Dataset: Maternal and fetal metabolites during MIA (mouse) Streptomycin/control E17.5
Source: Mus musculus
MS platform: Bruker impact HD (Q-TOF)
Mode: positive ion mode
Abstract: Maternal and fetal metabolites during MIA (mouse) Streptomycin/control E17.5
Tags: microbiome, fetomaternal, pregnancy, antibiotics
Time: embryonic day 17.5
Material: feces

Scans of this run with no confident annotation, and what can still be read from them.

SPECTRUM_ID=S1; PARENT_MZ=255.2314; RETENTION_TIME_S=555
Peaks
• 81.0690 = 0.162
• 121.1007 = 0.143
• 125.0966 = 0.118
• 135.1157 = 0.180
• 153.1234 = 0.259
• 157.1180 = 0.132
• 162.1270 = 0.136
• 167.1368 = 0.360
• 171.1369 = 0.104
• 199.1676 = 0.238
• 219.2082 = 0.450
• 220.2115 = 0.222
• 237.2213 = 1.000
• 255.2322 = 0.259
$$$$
The ion is C16H31O2+.

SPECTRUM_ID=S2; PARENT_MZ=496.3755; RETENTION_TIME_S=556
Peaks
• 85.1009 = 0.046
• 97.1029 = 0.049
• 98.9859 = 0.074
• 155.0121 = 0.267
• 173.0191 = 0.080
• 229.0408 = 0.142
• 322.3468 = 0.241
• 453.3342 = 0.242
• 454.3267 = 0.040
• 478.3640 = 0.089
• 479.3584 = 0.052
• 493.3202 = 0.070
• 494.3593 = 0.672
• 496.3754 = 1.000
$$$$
The ion is C25H55NO6P+.

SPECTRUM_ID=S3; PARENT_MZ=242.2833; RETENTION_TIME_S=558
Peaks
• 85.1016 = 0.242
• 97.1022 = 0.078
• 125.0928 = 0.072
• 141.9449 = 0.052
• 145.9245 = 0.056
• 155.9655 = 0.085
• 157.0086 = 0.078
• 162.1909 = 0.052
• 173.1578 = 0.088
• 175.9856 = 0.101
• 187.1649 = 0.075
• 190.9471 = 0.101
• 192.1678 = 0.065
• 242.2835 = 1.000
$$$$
The ion is C16H36N+.

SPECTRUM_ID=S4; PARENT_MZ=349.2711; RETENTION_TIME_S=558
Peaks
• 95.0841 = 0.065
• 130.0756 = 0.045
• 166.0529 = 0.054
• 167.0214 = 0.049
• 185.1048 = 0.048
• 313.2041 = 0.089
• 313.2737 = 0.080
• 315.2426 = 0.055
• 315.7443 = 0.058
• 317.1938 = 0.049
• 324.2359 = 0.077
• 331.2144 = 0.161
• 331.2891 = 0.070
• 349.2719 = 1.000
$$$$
The ion is C20H38NaO3+. This ion alone may not settle the call.

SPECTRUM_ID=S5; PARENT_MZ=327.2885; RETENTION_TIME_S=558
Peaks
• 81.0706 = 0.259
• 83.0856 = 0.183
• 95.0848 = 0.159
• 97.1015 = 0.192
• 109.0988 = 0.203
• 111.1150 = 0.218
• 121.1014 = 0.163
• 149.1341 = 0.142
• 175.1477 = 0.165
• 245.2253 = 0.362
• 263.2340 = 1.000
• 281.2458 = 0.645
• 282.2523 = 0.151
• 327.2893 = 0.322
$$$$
Ion formula probably C20H39O3+. This scan alone may not settle the call.
Peak assignments: 327.2893 precursor; 281.2458 C18H33O2+; 245.2253 C18H29+; 175.1477 C13H19+; 121.1014 C9H13+; 97.1015 C7H13+; 95.0848 C7H11+; 83.0856 C6H11+; 81.0706 C6H9+

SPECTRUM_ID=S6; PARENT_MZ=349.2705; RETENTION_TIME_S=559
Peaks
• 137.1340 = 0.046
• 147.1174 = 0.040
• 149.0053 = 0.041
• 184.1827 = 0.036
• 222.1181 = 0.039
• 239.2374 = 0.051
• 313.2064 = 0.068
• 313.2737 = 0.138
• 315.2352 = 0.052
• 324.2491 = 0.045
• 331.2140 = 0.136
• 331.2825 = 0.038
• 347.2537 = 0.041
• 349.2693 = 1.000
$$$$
The ion is C20H38NaO3+. This ion alone may not settle the call.

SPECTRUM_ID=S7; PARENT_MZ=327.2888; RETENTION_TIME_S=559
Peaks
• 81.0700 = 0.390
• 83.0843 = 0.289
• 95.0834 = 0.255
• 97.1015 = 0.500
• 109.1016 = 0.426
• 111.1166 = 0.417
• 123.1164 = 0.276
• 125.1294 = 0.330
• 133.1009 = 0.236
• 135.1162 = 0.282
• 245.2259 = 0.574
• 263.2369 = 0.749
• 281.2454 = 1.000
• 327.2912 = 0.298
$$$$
The ion is C20H39O3+. Likely class: Fatty Acyls. Possibly formed in the source.
Peak assignments: 327.2912 precursor; 263.2369 C18H31O+; 245.2259 C18H29+; 135.1162 C10H15+; 133.1009 C10H13+; 123.1164 C9H15+; 111.1166 C8H15+; 109.1016 C8H13+; 97.1015 C7H13+; 81.0700 C6H9+

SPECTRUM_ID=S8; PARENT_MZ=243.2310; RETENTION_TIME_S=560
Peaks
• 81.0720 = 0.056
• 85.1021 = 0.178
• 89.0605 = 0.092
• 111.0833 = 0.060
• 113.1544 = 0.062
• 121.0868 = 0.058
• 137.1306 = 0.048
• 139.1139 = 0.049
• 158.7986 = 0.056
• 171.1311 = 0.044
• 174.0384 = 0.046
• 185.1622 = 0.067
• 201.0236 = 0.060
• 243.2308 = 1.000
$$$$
Ion C15H31O2+, likely [M+H]+ of C15H30O2; structure open.
